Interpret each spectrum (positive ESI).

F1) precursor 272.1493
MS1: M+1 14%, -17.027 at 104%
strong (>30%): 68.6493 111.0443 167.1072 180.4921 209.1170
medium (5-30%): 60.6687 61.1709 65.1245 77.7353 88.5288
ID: Tentative composition C13H22NO5+. Confidence 0.83. Observed at 2.0 min. CE 30.
Peak assignments: 209.1170 = C12H17O3+ loss of CH5NO2 | 167.1072 = C10H15O2+ | 111.0443 = C6H7O2+

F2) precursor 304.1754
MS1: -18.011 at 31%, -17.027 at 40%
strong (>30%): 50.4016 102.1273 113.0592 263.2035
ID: Tentative composition C14H26NO6+. Some main peaks are unassigned, so the spectrum may be mixed. Observed at 2.0 min. CE 30.

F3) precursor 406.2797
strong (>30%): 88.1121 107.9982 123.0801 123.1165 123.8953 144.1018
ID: Tentative composition C20H40NO7+. This ion alone may not settle the call. Confidence 0.65. The spectrum may be mixed. Observed at 2.0 min. CE 30.
Peak assignments: 144.1018 = C7H14NO2+ | 123.1165 = C9H15+ | 123.0801 = C8H11O+ | 88.1121 = C5H14N+

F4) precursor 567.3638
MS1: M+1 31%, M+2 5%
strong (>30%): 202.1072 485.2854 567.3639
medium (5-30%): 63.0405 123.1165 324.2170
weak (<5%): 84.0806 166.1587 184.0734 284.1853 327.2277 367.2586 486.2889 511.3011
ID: Ion C30H51N2O8+, likely [M+H]+ of C30H50N2O8; structure open. Confidence 0.74. Observed at 2.0 min. CE 30.
Peak assignments: 567.3639 = C30H51N2O8+ precursor | 511.3011 = C26H43N2O8+ loss of C4H8 | 485.2854 = C24H41N2O8+ loss of C6H10 | 367.2586 = C20H35N2O4+ | 327.2277 = C17H31N2O4+ | 324.2170 = C18H30NO4+ | 284.1853 = C15H26NO4+ | 202.1072 = C9H16NO4+ | 166.1587 = C11H20N+ | 123.1165 = C9H15+ | 84.0806 = C5H10N+

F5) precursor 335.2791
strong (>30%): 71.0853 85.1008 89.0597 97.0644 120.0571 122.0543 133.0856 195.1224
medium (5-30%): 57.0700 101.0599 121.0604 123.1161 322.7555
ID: Tentatively 2-[2-[2-(2-decoxyethoxy)ethoxy]ethoxy]ethanol, CCCCCCCCCCOCCOCCOCCOCCO or a related isomer (C18H38O5, [M+H]+). Confidence 0.62. The spectrum may be mixed. Observed at 2.0 min. CE 30.
Possible structures for C18H38O5 [M+H]+ (probability): 62% 2-[2-[2-(2-decoxyethoxy)ethoxy]ethoxy]ethanol, CCCCCCCCCCOCCOCCOCCOCCO | 38% none of these
Peak assignments: 195.1224 = C8H19O5+ | 123.1161 = C9H15+ | 101.0599 = C5H9O2+ | 97.0644 = C6H9O+ | 85.1008 = C6H13+ | 71.0853 = C5H11+ | 57.0700 = C4H9+

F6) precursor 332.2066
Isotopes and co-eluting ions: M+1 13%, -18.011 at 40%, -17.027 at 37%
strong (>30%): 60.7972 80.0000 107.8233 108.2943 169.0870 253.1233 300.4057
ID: Tentative composition C16H30NO6+. A better scan would help confirm this. Some main peaks are unassigned, so the spectrum may be mixed. Observed at 2.0 min. CE 30.

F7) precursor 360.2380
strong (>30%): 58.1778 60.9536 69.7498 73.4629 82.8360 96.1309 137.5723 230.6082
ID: Tentative composition C18H34NO6+. A better scan would help confirm this. Some main peaks are unassigned, so the spectrum may be mixed. The spectrum may be mixed. Observed at 2.0 min. CE 30.

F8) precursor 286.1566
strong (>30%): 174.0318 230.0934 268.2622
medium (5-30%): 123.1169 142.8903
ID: Mass differences fit C4H8 to 230.0934. By mass alone: 123.1169 C9H15+. The spectrum may be mixed. Observed at 2.0 min. CE 30.

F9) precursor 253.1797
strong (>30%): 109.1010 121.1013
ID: Tentative composition C15H25O3+. A better scan would help confirm this. Confidence 0.86. The spectrum may be mixed. Observed at 2.0 min. CE 30.
Possible structures for C15H24O3 [M+H]+ (probability): 7% methyl (6E)-7,11-dimethyl-3-oxododeca-6,10-dienoate, COC(=O)CC(=O)CCC=C(C)CCC=C(C)C | 4% [(5E)-6,10-dimethyl-2-oxoundeca-5,9-dienyl] acetate, CC(=O)OCC(=O)CCC=C(C)CCC=C(C)C | 89% none of these
Peak assignments: 121.1013 = C9H13+ | 109.1010 = C8H13+

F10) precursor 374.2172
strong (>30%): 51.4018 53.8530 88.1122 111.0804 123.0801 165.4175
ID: Tentative composition C18H32NO7+. This ion alone may not settle the call. Confidence 0.76. The spectrum may be mixed. Observed at 2.0 min. CE 30.
Peak assignments: 123.0801 = C8H11O+ | 111.0804 = C7H11O+ | 88.1122 = C5H14N+

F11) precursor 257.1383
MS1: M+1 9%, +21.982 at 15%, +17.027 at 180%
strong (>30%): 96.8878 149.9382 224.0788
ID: Tentative composition C13H21O5+. This ion alone may not settle the call. Some main peaks are unassigned, so the spectrum may be mixed. Observed at 2.0 min. CE 30.

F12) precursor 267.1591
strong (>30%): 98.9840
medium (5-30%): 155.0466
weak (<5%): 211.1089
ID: Composition C15H23O4+; not identified further. A better scan would help confirm this. Some main peaks are unassigned, so the spectrum may be mixed. The spectrum may be mixed. Observed at 2.0 min. CE 30.

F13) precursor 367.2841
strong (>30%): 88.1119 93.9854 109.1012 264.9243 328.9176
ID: Composition C22H39O4+; not identified further. This ion alone may not settle the call. Some main peaks are unassigned, so the spectrum may be mixed. The spectrum may be mixed. Observed at 2.0 min. CE 30.

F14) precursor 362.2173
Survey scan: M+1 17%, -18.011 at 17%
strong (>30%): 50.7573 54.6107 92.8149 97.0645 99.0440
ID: Composition C17H32NO7+; not identified further. A better scan would help confirm this. Confidence 0.95. Observed at 2.0 min. CE 30.
Peak assignments: 99.0440 = C5H7O2+ | 97.0645 = C6H9O+

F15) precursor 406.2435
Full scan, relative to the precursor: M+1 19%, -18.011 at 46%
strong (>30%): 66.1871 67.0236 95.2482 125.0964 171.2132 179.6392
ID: Tentative composition C19H36NO8+. A better scan would help confirm this. Some main peaks are unassigned, so the spectrum may be mixed. Observed at 2.0 min. CE 30.

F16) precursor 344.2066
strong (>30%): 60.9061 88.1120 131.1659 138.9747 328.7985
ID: Tentative composition C17H30NO6+. This ion alone may not settle the call. Some main peaks are unassigned, so the spectrum may be mixed. The spectrum may be mixed. Observed at 2.1 min. CE 30.

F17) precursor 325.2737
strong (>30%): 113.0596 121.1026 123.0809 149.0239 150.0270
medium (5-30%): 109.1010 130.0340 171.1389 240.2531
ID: Tentative composition C20H37O3+. A better scan would help confirm this. The spectrum may be mixed. Observed at 2.1 min. CE 30.

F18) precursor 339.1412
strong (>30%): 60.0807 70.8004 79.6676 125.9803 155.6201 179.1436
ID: Composition C15H24NaO7+; not identified further. This ion alone may not settle the call. Some main peaks are unassigned, so the spectrum may be mixed. The spectrum may be mixed. Observed at 2.1 min. CE 30.

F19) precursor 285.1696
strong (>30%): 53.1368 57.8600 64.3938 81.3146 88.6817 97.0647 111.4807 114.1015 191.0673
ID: Tentative composition C15H25O5+. A better scan would help confirm this. Some main peaks are unassigned, so the spectrum may be mixed. The spectrum may be mixed. Observed at 2.1 min. CE 30.

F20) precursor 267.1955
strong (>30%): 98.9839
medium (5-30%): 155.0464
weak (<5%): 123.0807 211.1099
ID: Composition C16H27O3+; not identified further. A better scan would help confirm this. Some main peaks are unassigned, so the spectrum may be mixed. The spectrum may be mixed. Observed at 2.1 min. CE 30.

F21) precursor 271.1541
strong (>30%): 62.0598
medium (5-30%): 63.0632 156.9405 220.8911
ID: Tentative composition C14H23O5+. This ion alone may not settle the call. Some main peaks are unassigned, so the spectrum may be mixed. The spectrum may be mixed. Observed at 2.1 min. CE 30.

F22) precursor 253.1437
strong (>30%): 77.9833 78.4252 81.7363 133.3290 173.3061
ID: Tentative composition C14H21O4+. A better scan would help confirm this. Some main peaks are unassigned, so the spectrum may be mixed. The spectrum may be mixed. Observed at 2.1 min. CE 30.

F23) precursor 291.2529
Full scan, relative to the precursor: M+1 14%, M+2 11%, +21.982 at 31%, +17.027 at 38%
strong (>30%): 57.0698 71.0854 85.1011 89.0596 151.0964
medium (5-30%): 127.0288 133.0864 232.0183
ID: Likely 2-[2-(2-decoxyethoxy)ethoxy]ethanol, CCCCCCCCCCOCCOCCOCCO or a close isomer (C16H34O4, [M+H]+). Confidence 0.73. Observed at 2.1 min. CE 30.
Possible structures for C16H34O4 [M+H]+ (probability): 73% 2-[2-(2-decoxyethoxy)ethoxy]ethanol, CCCCCCCCCCOCCOCCOCCO | 27% none of these
Peak assignments: 151.0964 = C6H15O4+ | 85.1011 = C6H13+ | 71.0854 = C5H11+ | 57.0698 = C4H9+

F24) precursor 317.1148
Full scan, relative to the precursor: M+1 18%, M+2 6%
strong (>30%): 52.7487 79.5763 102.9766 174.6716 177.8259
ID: Composition C16H22KO4+; not identified further. This ion alone may not settle the call. Some main peaks are unassigned, so the spectrum may be mixed. Observed at 2.1 min. CE 30.

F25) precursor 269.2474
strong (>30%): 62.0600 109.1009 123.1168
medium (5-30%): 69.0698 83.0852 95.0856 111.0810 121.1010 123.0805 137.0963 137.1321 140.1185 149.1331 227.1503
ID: Ion C17H33O2+, likely [M+H]+ of C17H32O2; structure open. Confidence 0.72. The spectrum may be mixed. Observed at 2.1 min. CE 30.
Peak assignments: 137.1321 = C10H17+ | 137.0963 = C9H13O+ | 123.1168 = C9H15+ | 123.0805 = C8H11O+ | 121.1010 = C9H13+ | 111.0810 = C7H11O+ | 109.1009 = C8H13+ | 95.0856 = C7H11+ | 83.0852 = C6H11+ | 69.0698 = C5H9+

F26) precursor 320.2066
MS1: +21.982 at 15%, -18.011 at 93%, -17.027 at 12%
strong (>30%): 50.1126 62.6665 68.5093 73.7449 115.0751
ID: Composition C15H30NO6+; not identified further. A better scan would help confirm this. Some main peaks are unassigned, so the spectrum may be mixed. Observed at 2.1 min. CE 30.

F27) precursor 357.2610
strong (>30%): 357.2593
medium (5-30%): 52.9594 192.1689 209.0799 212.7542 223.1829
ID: Composition C18H38NaO5+; not identified further. This ion alone may not settle the call. The spectrum may be mixed. Observed at 2.1 min. CE 30.

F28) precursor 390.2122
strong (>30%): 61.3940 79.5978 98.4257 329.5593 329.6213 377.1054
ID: Tentative composition C18H32NO8+. A better scan would help confirm this. Some main peaks are unassigned, so the spectrum may be mixed. The spectrum may be mixed. Observed at 2.1 min. CE 30.

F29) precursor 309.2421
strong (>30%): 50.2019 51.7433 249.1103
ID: Composition C19H33O3+; not identified further. A better scan would help confirm this. Some main peaks are unassigned, so the spectrum may be mixed. The spectrum may be mixed. Observed at 2.1 min. CE 30.

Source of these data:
Species: Caenorhabditis elegans
Mass spectrometer: Thermo Orbitrap ID-X Tribrid
Genotype: osm-8(dr170) mutant
Medium: NGM plates with OP50, 51 mM NaCl
Method: positive mode lipidomics, C18
Material: whole worms (day 1 adults)
Time: day 1 adult
Sample: sample source: C.Elegans tissue
Data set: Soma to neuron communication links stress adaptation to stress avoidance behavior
